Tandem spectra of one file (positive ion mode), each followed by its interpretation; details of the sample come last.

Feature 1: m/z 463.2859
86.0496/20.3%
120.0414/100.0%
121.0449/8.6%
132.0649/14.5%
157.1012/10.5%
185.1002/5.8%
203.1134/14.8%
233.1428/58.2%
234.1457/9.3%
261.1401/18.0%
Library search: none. No formula scored well. Fragments with one fitting formula: 157.1012 C12H13+, 132.0649 C5H10NO3+. It comes off at 218 s.

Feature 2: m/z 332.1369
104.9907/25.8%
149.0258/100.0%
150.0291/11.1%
Best ion formula, uncertain: C14H22NO8+. It comes off at 215 s.

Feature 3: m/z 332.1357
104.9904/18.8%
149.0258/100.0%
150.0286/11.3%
Best ion formula, uncertain: C14H22NO8+. It comes off at 253 s.

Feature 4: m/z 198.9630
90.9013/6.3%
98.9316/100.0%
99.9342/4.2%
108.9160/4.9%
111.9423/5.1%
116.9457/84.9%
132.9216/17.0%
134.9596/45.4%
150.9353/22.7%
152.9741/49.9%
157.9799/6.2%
Reads as inorganic or metal-containing ion. It comes off at 248 s.

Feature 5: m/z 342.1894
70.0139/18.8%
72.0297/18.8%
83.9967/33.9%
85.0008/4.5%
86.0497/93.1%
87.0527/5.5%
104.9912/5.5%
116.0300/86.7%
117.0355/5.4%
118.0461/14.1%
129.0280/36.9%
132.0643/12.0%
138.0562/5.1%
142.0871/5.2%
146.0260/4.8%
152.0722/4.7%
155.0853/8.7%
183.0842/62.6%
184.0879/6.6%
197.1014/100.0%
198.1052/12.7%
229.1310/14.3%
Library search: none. No formula scored well. Fragments with one fitting formula: 155.0853 C12H11+, 142.0871 C7H12NO2+, 138.0562 C7H8NO2+, 132.0643 C5H10NO3+. It comes off at 179 s.

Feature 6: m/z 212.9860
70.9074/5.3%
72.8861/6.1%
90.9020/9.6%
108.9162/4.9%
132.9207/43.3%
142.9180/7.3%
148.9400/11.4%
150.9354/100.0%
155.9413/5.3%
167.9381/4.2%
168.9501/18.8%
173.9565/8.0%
Reads as inorganic or metal-containing ion. It comes off at 11 s.

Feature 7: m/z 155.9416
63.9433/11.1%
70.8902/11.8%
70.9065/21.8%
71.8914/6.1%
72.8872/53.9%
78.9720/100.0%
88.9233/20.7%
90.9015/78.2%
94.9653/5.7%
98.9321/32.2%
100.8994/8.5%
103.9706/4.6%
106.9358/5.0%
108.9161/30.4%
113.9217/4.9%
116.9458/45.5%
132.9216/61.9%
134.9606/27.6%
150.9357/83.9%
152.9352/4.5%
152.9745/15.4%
Reads as inorganic or metal-containing ion. It comes off at 9 s.

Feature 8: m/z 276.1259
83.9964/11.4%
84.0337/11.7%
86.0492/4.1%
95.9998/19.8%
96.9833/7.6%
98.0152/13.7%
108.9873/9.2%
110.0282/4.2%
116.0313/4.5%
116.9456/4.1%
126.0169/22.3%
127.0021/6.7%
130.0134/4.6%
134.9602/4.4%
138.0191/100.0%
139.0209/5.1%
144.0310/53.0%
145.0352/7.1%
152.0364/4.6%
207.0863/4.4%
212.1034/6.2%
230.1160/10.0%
Best ion formula, uncertain: C15H18NO4+. This scan alone may not settle the call. Some main peaks are unassigned, so the spectrum may be mixed. It comes off at 32 s.

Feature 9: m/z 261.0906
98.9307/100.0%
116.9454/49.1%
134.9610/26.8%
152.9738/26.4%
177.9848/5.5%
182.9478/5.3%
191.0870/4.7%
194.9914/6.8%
Reads as inorganic or metal-containing ion. It comes off at 237 s.

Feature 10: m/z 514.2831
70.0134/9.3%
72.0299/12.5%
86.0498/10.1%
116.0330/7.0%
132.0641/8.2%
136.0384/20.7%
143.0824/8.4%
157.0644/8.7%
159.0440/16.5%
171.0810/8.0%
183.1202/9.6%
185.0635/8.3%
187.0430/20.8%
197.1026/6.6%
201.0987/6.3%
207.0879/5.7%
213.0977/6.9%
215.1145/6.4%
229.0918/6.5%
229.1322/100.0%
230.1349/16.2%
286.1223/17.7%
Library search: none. No formula scored well. Fragments with one fitting formula: 132.0641 C5H10NO3+, 116.0330 C4H6NO3+. It comes off at 180 s.

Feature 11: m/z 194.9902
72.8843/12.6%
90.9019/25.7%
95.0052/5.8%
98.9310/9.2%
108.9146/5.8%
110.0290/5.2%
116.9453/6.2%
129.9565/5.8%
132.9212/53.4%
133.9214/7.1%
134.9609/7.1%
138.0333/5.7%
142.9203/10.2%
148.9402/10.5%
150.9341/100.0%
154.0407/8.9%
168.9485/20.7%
Reads as inorganic or metal-containing ion. It comes off at 127 s.

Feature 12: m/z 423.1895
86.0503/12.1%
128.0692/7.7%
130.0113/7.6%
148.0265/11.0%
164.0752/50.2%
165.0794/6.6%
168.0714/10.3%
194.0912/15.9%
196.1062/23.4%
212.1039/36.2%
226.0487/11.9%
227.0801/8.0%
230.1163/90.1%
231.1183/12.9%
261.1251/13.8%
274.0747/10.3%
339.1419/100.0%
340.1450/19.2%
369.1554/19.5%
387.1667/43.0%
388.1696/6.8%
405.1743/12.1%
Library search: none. No formula scored well. Neutral losses: 2 H2O to 387.1667, 3 H2O to 369.1554. It comes off at 37 s.

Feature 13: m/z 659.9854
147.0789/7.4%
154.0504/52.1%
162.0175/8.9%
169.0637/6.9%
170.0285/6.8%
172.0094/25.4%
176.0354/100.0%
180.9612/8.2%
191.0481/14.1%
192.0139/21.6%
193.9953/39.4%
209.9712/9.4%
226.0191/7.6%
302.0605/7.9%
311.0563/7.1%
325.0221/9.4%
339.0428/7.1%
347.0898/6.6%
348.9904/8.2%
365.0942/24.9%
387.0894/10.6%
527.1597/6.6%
Reads as inorganic or metal-containing ion. This scan alone may not settle the call. It comes off at 21 s.

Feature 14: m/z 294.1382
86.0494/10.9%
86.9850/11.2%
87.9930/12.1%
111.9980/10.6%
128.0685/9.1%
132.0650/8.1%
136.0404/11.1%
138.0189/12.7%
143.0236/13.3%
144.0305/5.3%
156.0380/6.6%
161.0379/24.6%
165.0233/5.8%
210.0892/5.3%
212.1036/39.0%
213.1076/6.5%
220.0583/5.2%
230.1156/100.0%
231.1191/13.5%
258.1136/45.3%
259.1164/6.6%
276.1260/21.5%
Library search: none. No formula scored well. Neutral losses: H2O to 276.1260. Fragments with one fitting formula: 132.0650 C5H10NO3+. It comes off at 33 s.

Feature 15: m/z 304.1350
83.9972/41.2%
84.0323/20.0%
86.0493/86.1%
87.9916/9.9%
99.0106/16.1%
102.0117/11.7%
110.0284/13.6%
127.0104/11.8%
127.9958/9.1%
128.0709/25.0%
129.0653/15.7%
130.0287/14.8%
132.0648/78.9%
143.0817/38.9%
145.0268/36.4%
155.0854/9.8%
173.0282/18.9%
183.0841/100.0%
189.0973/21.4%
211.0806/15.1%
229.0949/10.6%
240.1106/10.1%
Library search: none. No formula scored well. Fragments with one fitting formula: 155.0854 C12H11+, 132.0648 C5H10NO3+. It comes off at 73 s.

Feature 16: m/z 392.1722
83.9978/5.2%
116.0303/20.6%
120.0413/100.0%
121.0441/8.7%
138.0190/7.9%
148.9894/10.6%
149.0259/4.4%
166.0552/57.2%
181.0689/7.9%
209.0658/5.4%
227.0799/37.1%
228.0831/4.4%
Best ion formula, uncertain: C20H26NO7+. It comes off at 43 s.
Peaks:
- 138.0190 C6H4NO3+
- 209.0658 C7H13O7+

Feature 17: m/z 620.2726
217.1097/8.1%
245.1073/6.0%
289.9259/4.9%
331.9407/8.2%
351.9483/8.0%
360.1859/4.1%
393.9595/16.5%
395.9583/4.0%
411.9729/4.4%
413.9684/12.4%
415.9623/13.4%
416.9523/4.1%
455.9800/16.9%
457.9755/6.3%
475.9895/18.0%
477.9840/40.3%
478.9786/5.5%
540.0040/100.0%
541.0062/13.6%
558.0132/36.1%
Best ion formula, uncertain: C29H42N5O8S+. This spectrum alone may not be enough to confirm it. Some main peaks are unassigned, so the spectrum may be mixed. It comes off at 200 s.

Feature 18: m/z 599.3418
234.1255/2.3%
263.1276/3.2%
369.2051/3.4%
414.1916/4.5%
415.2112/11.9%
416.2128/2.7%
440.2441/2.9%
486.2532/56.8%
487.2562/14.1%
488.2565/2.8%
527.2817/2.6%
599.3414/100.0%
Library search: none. No formula scored well. It comes off at 256 s.

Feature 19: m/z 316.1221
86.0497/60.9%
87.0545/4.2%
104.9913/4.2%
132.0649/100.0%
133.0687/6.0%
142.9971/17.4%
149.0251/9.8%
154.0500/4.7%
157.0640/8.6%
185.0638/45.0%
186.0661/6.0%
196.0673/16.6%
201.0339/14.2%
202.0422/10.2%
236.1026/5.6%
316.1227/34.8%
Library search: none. No formula scored well. Fragments with one fitting formula: 142.9971 C5H3O5+, 132.0649 C5H10NO3+. It comes off at 26 s.

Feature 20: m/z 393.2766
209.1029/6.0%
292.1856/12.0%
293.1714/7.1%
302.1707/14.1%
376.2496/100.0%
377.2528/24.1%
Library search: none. Ranked ion formulas (unconfirmed): C22H37N2O4+ (59% of fragment height). Top candidate: [M+H]+ of C22H36N2O4. Neutral losses: NH3 to 376.2496. It comes off at 272 s.

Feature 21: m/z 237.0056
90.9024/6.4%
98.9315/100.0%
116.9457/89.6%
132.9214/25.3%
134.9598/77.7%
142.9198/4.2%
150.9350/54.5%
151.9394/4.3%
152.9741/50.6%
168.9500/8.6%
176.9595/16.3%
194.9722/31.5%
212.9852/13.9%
Reads as inorganic or metal-containing ion. It comes off at 6 s.

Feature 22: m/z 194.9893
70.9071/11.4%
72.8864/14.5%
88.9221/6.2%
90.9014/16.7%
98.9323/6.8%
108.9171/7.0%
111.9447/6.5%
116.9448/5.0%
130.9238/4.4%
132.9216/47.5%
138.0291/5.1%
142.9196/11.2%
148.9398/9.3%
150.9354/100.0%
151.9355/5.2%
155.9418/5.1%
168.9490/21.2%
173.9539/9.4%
Reads as inorganic or metal-containing ion. It comes off at 12 s.

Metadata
Sample origin: Photobacterium galatheae
MS platform: impact HD
Preparation in this study: Culture extracts by C18 SPE, resuspended in 80% methanol with amitriptyline standard; UltiMate 3000 UPLC, Kinetex C18 column (50x2.1 mm), Maxis Q-TOF, ESI positive, 5-100% acetonitrile gradient.
Sample: strain: DSM 100496; setting: growth temperature 30 C; medium: DSMZ medium 535; extract: water
Data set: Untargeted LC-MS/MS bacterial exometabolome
